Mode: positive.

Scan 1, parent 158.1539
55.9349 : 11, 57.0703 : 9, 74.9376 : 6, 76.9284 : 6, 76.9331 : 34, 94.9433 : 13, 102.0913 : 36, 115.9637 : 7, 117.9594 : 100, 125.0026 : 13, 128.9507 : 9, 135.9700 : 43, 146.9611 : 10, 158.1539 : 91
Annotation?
Likely formula C9H19NO ([M+H]+, ion C9H20NO+). Much of the strong signal is not assigned to this ion. Elutes at 419 s.

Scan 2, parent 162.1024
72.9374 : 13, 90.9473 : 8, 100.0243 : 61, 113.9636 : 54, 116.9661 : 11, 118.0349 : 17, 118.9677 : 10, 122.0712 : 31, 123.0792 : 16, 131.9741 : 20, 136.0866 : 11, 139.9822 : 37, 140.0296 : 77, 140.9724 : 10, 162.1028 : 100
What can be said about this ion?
Best ion formula, uncertain: C9H12N3+. This spectrum alone may not be enough to confirm it. Much of the strong signal is not assigned to this ion. Elutes at 420 s.

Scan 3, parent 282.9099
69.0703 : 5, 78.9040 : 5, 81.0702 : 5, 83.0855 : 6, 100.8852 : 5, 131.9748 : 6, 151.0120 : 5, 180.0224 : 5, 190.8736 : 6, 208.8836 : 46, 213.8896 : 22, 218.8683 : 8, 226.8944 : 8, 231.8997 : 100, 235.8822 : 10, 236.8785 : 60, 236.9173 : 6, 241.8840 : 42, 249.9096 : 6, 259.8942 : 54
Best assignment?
Reads as inorganic or metal-containing ion. (p = 0.80). Elutes at 423 s.

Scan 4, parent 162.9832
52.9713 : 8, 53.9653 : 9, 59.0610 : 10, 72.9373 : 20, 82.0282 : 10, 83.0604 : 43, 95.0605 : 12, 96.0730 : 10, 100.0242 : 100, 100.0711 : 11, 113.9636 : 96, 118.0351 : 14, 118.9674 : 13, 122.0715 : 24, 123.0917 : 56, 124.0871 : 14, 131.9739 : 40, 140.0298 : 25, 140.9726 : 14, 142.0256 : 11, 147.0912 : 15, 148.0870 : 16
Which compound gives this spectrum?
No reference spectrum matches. No confident formula. Elutes at 435 s.

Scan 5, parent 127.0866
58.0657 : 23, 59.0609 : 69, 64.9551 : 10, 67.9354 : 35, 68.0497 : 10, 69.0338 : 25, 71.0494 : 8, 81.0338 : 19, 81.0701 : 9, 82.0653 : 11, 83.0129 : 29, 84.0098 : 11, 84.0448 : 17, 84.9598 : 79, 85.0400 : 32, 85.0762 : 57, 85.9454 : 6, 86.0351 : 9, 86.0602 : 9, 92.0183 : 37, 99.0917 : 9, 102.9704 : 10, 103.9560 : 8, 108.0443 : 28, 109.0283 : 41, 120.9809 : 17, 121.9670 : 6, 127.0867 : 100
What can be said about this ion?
Likely formula C6H10N2O ([M+H]+, ion C6H11N2O+). Elutes at 450 s.

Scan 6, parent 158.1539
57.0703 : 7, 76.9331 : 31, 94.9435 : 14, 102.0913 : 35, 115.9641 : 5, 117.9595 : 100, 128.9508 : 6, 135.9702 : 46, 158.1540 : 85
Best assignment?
Best ion formula, uncertain: C9H20NO+. Much of the strong signal is not assigned to this ion. Elutes at 451 s.

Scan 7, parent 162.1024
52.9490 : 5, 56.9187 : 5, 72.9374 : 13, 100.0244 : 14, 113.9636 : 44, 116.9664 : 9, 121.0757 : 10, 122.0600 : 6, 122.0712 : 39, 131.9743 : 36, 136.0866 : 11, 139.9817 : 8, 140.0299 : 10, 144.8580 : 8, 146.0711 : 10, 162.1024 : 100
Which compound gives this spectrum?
Best ion formula, uncertain: C9H12N3+. This spectrum alone may not be enough to confirm it. Elutes at 454 s.

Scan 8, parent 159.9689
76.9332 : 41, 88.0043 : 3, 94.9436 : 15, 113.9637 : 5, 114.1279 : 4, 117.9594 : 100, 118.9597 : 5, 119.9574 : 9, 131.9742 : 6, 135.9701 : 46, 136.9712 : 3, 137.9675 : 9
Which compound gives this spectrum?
Reads as inorganic or metal-containing ion. (p = 0.80). Elutes at 464 s.

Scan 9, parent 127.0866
55.0547 : 4 <C4H7+ (loss of C2H4N2O)>, 56.0500 : 4 <C3H6N+ (loss of C3H5NO)>, 58.0656 : 29 <C3H8N+ (loss of C3H3NO)>, 59.0609 : 55 <C2H7N2+ (loss of C4H4O)>, 60.0449 : 5 <C2H6NO+ (loss of C4H5N)>, 67.9351 : 6, 68.0498 : 29 <C4H6N+ (loss of C2H5NO)>, 69.0340 : 19 <C4H5O+ (loss of C2H6N2)>, 70.0654 : 47 <C4H8N+ (loss of C2H3NO)>, 81.0336 : 13 <C5H5O+ (loss of CH6N2)>, 81.0699 : 9, 82.0651 : 19 <C5H8N+ (loss of CH3NO)>, 83.0605 : 6 <C4H7N2+ (loss of C2H4O)>, 84.0097 : 5, 84.0445 : 6 <C4H6NO+ (loss of C2H5N)>, 84.0556 : 6, 84.0808 : 11 <C5H10N+ (loss of HNCO)>, 84.9599 : 5, 85.0395 : 19 <C3H5N2O+ (loss of C3H6)>, 85.0762 : 82 <C4H9N2+ (loss of C2H2O)>, 86.0602 : 22 <C4H8NO+ (loss of C2H3N)>, 99.0919 : 12 <C5H11N2+ (loss of CO)>, 108.0443 : 26, 109.0286 : 24, 109.0759 : 29 <C6H9N2+ (loss of H2O)>, 110.0601 : 6 <C6H8NO+ (loss of NH3)>, 111.0917 : 100, 127.0866 : 56 <C6H11N2O+ precursor>
Identity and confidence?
Composition C6H11N2O+; not identified further. (p = 1.00). Elutes at 494 s.

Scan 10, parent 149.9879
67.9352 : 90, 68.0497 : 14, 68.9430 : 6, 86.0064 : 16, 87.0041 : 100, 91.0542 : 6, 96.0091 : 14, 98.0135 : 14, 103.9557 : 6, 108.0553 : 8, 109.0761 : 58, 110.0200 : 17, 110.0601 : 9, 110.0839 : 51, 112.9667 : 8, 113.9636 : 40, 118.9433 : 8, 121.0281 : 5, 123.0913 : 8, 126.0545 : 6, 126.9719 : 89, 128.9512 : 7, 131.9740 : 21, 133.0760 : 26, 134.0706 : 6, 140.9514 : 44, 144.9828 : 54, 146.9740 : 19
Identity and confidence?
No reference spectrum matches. No confident formula. Elutes at 501 s.

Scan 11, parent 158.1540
57.0704 : 9 <C4H9+>, 58.0655 : 2 <C3H8N+>, 59.0609 : 2, 76.9331 : 8, 90.9766 : 4, 94.9437 : 2, 100.0756 : 1, 102.0914 : 44 <C5H12NO+ (loss of C4H8)>, 115.9639 : 2, 117.9595 : 21, 121.9665 : 2, 135.9702 : 11, 135.9808 : 2, 158.1541 : 100 <C9H20NO+ precursor>
Annotation?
Likely formula C9H19NO ([M+H]+, ion C9H20NO+). (p = 0.87). Elutes at 522 s.

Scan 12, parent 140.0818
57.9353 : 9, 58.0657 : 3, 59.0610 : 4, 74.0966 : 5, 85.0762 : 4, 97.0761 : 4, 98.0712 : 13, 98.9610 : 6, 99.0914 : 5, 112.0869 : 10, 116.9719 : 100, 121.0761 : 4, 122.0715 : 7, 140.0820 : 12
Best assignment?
Likely formula C6H9N3O ([M+H]+, ion C6H10N3O+). Much of the strong signal is not assigned to this ion. Elutes at 526 s.

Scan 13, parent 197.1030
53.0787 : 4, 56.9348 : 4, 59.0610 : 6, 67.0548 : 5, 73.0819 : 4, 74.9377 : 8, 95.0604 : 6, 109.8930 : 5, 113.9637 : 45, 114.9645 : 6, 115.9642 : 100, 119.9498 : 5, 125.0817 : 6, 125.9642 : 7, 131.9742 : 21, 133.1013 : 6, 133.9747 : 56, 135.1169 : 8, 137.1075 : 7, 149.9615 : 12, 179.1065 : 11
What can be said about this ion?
Composition C8H13N4O2+; not identified further. A better scan would help confirm this. Much of the strong signal is not assigned to this ion. Elutes at 527 s.

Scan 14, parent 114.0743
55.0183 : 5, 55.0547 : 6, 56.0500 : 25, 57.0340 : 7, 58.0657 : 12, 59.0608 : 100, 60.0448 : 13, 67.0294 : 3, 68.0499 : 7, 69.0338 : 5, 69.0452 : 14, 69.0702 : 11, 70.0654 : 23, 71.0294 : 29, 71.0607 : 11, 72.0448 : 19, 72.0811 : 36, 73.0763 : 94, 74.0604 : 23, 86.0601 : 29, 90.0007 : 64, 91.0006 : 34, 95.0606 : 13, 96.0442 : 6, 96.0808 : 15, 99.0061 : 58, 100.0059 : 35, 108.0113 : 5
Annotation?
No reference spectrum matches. No confident formula. Elutes at 529 s.

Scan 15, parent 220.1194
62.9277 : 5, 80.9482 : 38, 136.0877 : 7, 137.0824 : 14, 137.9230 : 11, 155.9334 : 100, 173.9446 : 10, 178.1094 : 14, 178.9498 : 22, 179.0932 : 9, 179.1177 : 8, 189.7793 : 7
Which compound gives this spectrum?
Composition C10H14N5O+; not identified further. A better scan would help confirm this. Much of the strong signal is not assigned to this ion. Elutes at 530 s.

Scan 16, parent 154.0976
59.0608 : 6 <C2H7N2+ (loss of C5H5NO)>, 60.0448 : 4 <C2H6NO+ (loss of C5H6N2)>, 68.0497 : 5 <C4H6N+ (loss of C3H6N2O)>, 70.0654 : 9 <C4H8N+ (loss of C3H4N2O)>, 71.0606 : 11 <C3H7N2+ (loss of C4H5NO)>, 72.0445 : 5 <C3H6NO+ (loss of C4H6N2)>, 72.0810 : 6 <C4H10N+ (loss of C3H2N2O)>, 83.0605 : 26 <C4H7N2+ (loss of C3H5NO)>, 85.0761 : 7 <C4H9N2+ (loss of C3H3NO)>, 89.0019 : 7, 95.0604 : 18 <C5H7N2+ (loss of C2H5NO)>, 96.0807 : 4 <C6H10N+ (loss of CH2N2O)>, 97.0760 : 4 <C5H9N2+ (loss of C2H3NO)>, 98.0073 : 8, 101.0108 : 4, 109.0760 : 14 <C6H9N2+ (loss of CH3NO)>, 110.0712 : 41 <C5H8N3+ (loss of C2H4O)>, 111.0792 : 100, 111.0908 : 17 <C6H11N2+ (loss of HNCO)>, 112.0873 : 67 <C5H10N3+ (loss of C2H2O)>, 113.0709 : 13 <C5H9N2O+ (loss of C2H3N)>, 113.0901 : 5, 113.1072 : 10, 114.1026 : 5, 124.0867 : 10 <C6H10N3+ (loss of CH2O)>, 136.0868 : 28 <C7H10N3+ (loss of H2O)>, 152.0816 : 10, 154.0974 : 41 <C7H12N3O+ precursor>
Which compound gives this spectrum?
Likely formula C7H11N3O ([M+H]+, ion C7H12N3O+). (p = 0.78). Elutes at 562 s.
Chance of each structure for C7H11N3O [M+H]+: N-Acetylhistamine, CC(=O)NCCc1c[nH]cn1 0.50; none of these 0.50

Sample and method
Mass spectrometer: Q Exactive
Study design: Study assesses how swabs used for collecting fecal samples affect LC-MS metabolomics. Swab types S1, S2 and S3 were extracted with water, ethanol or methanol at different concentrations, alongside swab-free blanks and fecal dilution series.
Sample metadata: method: C18 RP-UHPLC Q Exactive positive; run type: standard; material: standard mix
Title: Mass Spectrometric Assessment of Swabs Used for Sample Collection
